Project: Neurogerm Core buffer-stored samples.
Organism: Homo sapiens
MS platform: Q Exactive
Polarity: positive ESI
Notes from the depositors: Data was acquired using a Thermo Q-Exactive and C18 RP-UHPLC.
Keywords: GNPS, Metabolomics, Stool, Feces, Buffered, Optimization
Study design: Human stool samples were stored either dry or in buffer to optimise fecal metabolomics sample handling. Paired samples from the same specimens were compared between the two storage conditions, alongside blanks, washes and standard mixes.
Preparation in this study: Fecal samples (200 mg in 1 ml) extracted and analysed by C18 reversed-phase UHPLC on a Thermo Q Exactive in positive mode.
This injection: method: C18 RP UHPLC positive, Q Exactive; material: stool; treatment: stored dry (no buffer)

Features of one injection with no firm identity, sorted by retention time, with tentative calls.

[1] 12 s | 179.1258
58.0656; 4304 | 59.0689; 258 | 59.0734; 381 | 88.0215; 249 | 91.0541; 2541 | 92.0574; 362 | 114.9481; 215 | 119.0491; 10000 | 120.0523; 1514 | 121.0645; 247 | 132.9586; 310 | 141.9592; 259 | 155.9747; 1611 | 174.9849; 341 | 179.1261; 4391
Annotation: Ion formula C11H16NO+; adduct and structure open. What was isolated is the M+1 isotope of that ion. Estimated probability 0.98.

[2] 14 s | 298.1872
84.0808; 2112 (C5H10N+) | 130.0862; 816 (C6H12NO2+) | 165.0897; 405 | 166.0974; 1299 (C8H12N3O+) | 170.0810; 765 (C8H12NO3+) | 178.0975; 1282 (C9H12N3O+) | 193.1083; 5703 (C9H13N4O+) | 194.0922; 379 | 194.1113; 301 | 195.1243; 262 | 214.8500; 312 | 239.1138; 10000 (C10H15N4O3+ loss of C3H9N) | 240.1170; 632 | 298.1865; 1722 (C13H24N5O3+ precursor)
Annotation: Best ion formula, uncertain: C13H24N5O3+. Class: Carboxylic acids and derivatives. Estimated probability 0.76.
Ranked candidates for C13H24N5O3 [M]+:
Diphthamide, C[N+](C)(C)C(CCc1nc(CC(N)C(=O)O)c[nH]1)C(N)=O: 26%
none of these: 74%

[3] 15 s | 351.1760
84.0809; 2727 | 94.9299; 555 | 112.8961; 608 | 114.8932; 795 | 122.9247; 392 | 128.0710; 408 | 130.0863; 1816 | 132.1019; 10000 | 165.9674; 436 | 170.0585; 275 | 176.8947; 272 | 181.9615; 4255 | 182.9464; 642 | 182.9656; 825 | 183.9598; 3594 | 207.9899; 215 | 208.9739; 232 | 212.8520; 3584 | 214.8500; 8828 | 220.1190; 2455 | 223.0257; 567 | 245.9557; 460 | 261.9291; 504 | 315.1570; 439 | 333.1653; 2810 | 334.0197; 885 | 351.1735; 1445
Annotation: Precursor loses H2O to 333.1653. Fragments with one fitting formula: 84.0809 C5H10N+. Formula: undetermined. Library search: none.

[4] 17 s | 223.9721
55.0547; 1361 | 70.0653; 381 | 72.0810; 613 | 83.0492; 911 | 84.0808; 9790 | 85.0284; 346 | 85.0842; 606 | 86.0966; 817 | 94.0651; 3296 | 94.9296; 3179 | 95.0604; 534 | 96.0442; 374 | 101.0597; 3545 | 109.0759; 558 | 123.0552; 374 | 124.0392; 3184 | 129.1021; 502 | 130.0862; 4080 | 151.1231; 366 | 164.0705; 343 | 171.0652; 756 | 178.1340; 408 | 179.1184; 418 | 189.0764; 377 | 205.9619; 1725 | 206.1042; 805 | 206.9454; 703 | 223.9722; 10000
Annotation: Precursor loses H2O to 205.9619, C5H7NO3 to 94.9296. Formula: undetermined. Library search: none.

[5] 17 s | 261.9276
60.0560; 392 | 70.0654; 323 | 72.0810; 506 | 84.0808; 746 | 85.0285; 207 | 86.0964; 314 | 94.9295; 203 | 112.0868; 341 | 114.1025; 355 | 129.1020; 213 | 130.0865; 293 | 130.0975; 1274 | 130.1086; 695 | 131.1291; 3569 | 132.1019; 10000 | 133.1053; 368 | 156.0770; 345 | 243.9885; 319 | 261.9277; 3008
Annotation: Formula: undetermined. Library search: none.

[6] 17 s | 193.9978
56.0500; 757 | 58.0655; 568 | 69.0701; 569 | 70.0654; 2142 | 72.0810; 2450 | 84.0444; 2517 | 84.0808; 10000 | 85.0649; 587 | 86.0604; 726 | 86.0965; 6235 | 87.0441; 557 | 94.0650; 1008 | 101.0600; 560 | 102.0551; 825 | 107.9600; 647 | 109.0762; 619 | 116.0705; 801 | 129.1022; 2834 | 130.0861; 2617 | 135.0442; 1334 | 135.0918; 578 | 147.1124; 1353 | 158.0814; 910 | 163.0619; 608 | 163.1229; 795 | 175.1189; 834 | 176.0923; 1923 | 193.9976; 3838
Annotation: Formula: undetermined. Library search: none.

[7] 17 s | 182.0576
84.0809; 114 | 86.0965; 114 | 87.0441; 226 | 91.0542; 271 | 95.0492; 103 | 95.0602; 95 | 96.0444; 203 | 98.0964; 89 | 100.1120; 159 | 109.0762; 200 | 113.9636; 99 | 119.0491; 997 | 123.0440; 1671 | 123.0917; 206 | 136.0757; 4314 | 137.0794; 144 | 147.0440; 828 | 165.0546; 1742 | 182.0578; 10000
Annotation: Best ion formula, uncertain: C7H13KNO2+. This ion alone may not settle the call.

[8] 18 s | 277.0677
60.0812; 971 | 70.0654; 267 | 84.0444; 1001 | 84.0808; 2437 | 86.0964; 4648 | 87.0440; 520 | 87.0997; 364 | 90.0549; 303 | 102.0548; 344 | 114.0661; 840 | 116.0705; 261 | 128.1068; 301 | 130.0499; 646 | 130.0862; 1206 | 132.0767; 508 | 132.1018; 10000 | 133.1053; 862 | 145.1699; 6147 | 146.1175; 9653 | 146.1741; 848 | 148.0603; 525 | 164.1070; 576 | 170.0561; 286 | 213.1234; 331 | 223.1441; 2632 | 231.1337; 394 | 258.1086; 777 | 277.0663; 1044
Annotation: Fragments with one fitting formula: 130.0499 C5H8NO3+, 87.0440 C4H7O2+, 86.0964 C5H12N+, 84.0808 C5H10N+, 84.0444 C4H6NO+, 60.0812 C3H10N+. Formula: undetermined. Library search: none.
